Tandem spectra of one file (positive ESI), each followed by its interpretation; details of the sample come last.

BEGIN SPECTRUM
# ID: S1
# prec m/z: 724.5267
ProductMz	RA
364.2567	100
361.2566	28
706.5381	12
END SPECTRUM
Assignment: Ion formula C41H75NO7P+; adduct and structure open. A better scan would help confirm this. Much of the strong signal is not assigned to this ion. It comes off at 3435 s.

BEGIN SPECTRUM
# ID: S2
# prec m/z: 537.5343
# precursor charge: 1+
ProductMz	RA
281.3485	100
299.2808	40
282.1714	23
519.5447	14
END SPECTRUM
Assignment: Ion formula C34H69N2O2+; adduct and structure open. A better scan would help confirm this. Much of the strong signal is not assigned to this ion. It comes off at 3439 s.

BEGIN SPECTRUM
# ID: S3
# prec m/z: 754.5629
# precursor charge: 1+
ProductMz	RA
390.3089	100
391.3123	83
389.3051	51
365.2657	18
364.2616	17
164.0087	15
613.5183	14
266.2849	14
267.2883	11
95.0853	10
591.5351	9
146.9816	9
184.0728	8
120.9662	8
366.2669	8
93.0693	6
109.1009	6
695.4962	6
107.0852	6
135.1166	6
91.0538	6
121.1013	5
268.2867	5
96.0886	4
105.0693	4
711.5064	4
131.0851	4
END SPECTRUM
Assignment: By mass alone: 135.1166 C10H15+, 121.1013 C9H13+, 109.1009 C8H13+, 107.0852 C8H11+, 95.0853 C7H11+, 93.0693 C7H9+, 91.0538 C7H7+. It comes off at 3445 s.

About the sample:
Species: Homo sapiens
MS platform: LTQ Orbitrap Velos
Sample metadata: treatment: icMERS-CoV infection; material: Calu-3 2B4 cells; method: lipidomics, positive mode; time: 12 hours
Title: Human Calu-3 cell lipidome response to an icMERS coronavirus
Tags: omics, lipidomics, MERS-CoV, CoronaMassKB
